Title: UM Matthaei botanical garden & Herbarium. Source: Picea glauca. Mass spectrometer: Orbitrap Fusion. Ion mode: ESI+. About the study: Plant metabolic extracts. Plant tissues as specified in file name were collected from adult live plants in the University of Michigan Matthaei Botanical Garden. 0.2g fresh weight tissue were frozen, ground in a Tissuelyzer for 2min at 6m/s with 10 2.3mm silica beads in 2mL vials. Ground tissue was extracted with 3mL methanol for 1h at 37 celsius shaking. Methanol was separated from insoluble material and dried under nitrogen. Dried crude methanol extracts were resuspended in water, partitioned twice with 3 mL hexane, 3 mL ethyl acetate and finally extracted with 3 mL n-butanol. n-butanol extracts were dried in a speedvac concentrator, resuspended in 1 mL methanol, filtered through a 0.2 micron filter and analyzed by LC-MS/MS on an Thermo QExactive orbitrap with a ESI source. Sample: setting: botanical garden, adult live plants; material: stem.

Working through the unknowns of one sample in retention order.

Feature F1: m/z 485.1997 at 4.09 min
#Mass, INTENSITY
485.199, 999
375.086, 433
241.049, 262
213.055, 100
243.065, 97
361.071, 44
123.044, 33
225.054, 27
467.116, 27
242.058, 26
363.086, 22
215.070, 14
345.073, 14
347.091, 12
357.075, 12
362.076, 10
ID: The ion is C21H34NaO11+. This scan alone may not settle the call.

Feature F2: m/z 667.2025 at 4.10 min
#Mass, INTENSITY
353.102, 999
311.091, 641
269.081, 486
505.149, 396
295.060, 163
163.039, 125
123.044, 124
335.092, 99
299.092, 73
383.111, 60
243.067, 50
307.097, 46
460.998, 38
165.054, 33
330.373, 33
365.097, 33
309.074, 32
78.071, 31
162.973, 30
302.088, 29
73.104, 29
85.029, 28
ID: Ion formula probably C34H35O14+. Confidence 0.83.
Assigned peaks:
  123.044 C7H7O2+
  163.039 C9H7O3+
  269.081 C16H13O4+
  295.060 C17H11O5+
  299.092 C17H15O5+
  307.097 C19H15O4+
  311.091 C18H15O5+
  335.092 C20H15O5+
  353.102 C20H17O6+
  383.111 C21H19O7+
  505.149 C28H25O9+

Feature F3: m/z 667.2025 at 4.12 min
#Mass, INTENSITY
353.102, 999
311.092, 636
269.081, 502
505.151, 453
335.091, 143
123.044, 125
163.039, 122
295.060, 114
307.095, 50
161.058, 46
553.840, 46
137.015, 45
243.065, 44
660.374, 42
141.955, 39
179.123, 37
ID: Ion formula probably C34H35O14+. Confidence 0.83.
Assigned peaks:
  123.044 C7H7O2+
  163.039 C9H7O3+
  243.065 C14H11O4+
  269.081 C16H13O4+
  295.060 C17H11O5+
  311.092 C18H15O5+
  335.091 C20H15O5+
  353.102 C20H17O6+
  505.151 C28H25O9+
